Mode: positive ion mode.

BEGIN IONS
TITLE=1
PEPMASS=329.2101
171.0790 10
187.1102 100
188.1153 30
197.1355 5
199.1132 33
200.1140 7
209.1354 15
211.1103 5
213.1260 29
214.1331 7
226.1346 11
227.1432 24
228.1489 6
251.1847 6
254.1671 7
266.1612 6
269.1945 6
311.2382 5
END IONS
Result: Best ion formula, uncertain: C21H29O3+. A better scan would help confirm this. RT 7.3 min.

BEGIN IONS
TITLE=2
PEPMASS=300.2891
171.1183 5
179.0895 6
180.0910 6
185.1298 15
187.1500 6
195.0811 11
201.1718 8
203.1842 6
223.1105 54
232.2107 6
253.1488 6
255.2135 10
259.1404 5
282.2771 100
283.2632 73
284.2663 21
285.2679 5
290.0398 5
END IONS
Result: Composition C18H38NO2+; not identified further. RT 7.5 min.

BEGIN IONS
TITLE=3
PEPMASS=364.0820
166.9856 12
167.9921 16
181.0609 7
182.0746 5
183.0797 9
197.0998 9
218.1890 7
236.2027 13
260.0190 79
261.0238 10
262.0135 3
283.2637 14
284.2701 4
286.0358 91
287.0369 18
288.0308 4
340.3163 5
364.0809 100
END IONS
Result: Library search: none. Formula: undetermined. Precursor loses C6H6 to 286.0358. RT 7.4 min.

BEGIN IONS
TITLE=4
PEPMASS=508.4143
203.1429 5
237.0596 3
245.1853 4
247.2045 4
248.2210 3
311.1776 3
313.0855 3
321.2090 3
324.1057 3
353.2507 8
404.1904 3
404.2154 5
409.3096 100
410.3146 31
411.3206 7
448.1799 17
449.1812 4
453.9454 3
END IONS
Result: Best ion formula, uncertain: C34H54NO2+. RT 7.3 min.
Fragment ions: 409.3096: C28H41O2+ (loss of C6H13N); 203.1429: C14H19O+

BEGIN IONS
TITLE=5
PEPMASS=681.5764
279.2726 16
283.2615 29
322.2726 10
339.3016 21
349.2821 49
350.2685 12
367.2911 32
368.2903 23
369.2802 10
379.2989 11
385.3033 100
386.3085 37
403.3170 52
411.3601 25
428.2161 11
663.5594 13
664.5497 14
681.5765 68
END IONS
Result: Best ion formula, uncertain: C40H77N2O6+. A better scan would help confirm this. RT 7.4 min.

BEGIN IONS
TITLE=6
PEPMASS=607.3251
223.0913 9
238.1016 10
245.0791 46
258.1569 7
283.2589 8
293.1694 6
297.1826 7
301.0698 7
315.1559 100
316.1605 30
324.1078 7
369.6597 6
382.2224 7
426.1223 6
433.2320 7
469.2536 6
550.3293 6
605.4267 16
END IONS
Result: Best ion formula, uncertain: C34H48NaO8+. A better scan would help confirm this. RT 7.4 min.
Fragment ions: 469.2536: C26H38NaO6+; 315.1559: C17H24NaO4+; 301.0698: C16H13O6+; 297.1826: C18H26NaO2+; 245.0791: C12H14NaO4+

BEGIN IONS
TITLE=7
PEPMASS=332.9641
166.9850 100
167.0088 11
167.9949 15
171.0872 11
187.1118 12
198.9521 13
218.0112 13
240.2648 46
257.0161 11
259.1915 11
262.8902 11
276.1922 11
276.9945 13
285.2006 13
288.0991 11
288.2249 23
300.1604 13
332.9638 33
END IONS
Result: Likely inorganic or metal-containing ion. A better scan would help confirm this. RT 7.3 min.

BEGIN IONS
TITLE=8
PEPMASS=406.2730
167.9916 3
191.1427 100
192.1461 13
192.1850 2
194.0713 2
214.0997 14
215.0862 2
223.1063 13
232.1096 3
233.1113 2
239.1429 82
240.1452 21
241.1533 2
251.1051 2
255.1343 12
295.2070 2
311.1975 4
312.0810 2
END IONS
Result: Best ion formula, uncertain: C27H36NO2+. A better scan would help confirm this. RT 7.4 min.
Fragment ions: 239.1429: C17H19O+; 191.1427: C13H19O+

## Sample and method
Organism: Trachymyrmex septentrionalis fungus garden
Instrument: maXis
Study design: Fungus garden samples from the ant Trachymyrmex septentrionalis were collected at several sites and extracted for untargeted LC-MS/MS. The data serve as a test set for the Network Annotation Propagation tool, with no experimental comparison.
Extract: dichloromethane/methanol
Method: C18 reversed phase, ESI, maXis Q-TOF
Material: fungus garden
Study: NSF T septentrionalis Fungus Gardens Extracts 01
